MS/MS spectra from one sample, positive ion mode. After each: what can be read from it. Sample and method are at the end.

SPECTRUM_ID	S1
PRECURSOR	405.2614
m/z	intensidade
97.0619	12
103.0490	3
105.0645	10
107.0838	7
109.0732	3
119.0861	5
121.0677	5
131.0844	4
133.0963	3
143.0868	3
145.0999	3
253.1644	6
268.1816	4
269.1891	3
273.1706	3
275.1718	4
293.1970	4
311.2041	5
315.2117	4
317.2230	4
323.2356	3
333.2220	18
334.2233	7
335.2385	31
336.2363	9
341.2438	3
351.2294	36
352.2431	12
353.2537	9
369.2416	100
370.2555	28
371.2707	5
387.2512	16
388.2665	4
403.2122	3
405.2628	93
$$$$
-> Mass differences fit H2O to 387.2512, 2 H2O to 369.2416, 3 H2O to 351.2294. C24H37O5+; most likely C24H36O5 as [M+H]+. No structure assigned. Likely class: Steroids and steroid derivatives. Retention time: 856 s.
Structure candidates for C24H36O5 [M+H]+, most likely first: 2beta,3beta-Dihydroxy-6-oxo-5alpha-chol-7-en-24-oic acid, CC(CCC(=O)O)C1CCC2C3=CC(=O)C4CC(O)C(O)CC4(C)C3CCC21C 15%; 3alpha-Hydroxy-11,12-dioxo-5beta-cholan-24-oic Acid, CC(CCC(=O)O)C1CCC2C3CCC4CC(O)CCC4(C)C3C(=O)C(=O)C12C 8%; 6,7-diketolithocholic acid, CC(CCC(=O)O)C1CCC2C3C(=O)C(=O)C4CC(O)CCC4(C)C3CCC12C 3%; other 74%

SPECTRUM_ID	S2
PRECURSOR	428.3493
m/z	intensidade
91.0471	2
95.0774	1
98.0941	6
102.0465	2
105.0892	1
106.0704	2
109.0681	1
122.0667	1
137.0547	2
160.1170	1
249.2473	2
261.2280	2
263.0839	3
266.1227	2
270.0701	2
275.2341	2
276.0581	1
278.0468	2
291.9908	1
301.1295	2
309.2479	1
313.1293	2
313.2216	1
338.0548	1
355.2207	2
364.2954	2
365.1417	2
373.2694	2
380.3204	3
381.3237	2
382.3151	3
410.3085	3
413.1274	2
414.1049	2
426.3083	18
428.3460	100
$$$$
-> Fragments with one fitting formula: 105.0892 C5H13O2+, 98.0941 C6H12N+. No confident formula. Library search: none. Retention time: 805 s.

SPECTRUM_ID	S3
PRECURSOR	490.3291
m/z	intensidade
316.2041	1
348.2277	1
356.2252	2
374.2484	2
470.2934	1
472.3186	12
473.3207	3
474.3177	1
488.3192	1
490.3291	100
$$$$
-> Mass differences fit H2O to 472.3186. Candidate ion formulas, none certain: C25H49NO6P+, score 0.71; C27H44N3O5+, score 0.18. The first would be C25H48NO6P as [M+H]+. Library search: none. Retention time: 859 s.

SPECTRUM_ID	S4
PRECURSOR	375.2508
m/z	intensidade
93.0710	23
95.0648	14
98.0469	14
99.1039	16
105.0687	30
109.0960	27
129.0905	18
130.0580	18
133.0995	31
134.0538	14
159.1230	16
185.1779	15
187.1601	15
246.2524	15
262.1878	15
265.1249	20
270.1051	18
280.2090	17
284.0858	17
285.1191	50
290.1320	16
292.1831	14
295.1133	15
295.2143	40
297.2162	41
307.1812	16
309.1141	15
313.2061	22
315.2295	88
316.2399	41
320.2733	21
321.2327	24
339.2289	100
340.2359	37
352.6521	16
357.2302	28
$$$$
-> Mass differences fit 2 H2O to 339.2289, C2H4O2 to 315.2295. Fragments with one fitting formula: 93.0710 C7H9+. No confident formula. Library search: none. Retention time: 849 s.

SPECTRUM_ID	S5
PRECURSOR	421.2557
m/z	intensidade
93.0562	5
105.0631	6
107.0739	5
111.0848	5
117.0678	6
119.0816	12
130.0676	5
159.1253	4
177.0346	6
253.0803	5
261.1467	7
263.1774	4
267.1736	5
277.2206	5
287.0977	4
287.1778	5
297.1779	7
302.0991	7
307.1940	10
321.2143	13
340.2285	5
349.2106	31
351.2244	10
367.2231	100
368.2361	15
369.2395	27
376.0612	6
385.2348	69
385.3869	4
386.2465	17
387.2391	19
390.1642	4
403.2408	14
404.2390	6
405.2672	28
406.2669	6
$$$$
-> Mass differences fit H2O to 403.2408, 2 H2O to 385.2348, 3 H2O to 367.2231. Fragments: 385.2348 C24H33O4+, 367.2231 C24H31O3+, 349.2106 C24H29O2+, 261.1467 C16H21O3+. Ion formula probably C24H37O6+. Likely class: Steroids and steroid derivatives. Retention time: 808 s.

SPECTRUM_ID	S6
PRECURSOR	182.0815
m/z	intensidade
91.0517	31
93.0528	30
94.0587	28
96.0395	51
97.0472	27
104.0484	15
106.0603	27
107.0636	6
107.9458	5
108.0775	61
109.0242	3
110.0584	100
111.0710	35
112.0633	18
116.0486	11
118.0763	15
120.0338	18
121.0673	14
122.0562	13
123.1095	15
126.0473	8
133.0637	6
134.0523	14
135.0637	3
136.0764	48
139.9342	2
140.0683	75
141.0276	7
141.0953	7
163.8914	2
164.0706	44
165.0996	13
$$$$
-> Mass differences fit H2O to 164.0706, CH2O2 to 136.0764. C9H12NO3+; most likely C9H11NO3 as [M+H]+. No structure assigned. Retention time: 829 s.

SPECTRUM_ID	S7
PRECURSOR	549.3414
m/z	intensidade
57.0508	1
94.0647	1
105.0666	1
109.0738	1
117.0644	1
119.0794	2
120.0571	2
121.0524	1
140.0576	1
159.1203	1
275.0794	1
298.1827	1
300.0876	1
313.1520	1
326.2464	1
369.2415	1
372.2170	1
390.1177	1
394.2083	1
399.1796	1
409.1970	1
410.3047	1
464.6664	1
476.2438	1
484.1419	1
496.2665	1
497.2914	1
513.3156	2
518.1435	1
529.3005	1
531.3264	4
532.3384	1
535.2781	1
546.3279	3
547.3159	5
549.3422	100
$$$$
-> Mass differences fit H2O to 531.3264, 2 H2O to 513.3156. Fragments with one fitting formula: 119.0794 C4H11N2O2+. No confident formula. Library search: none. Retention time: 804 s.

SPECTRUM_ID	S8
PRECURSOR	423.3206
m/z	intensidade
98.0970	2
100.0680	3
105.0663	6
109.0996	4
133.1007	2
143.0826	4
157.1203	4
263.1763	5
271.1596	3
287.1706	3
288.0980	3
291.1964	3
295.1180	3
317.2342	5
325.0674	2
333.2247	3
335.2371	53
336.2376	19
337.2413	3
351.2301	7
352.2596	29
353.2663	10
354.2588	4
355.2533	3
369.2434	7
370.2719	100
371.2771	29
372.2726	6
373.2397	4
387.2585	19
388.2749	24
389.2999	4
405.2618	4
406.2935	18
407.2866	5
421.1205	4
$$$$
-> Mass differences fit NH3 to 406.2935. Assigned ions: 406.2935 C24H40NO4+, 370.2719 C24H36NO2+, 353.2663 C21H37O4+, 352.2596 C24H34NO+, 351.2301 C19H31N2O4+, 105.0663 C3H9N2O2+. Ion formula probably C24H43N2O4+. Retention time: 860 s.

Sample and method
Organism: Bacteria (unidentified marine isolate)
Mass spectrometer: micrOTOF-Q II
Study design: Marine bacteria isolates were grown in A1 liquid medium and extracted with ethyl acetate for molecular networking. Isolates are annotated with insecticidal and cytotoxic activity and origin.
Insecticidal activity class: C
Method: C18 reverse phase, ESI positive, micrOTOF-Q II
Extract: ethyl acetate
Material: bacterial culture extract
Medium: A1 liquid medium
Data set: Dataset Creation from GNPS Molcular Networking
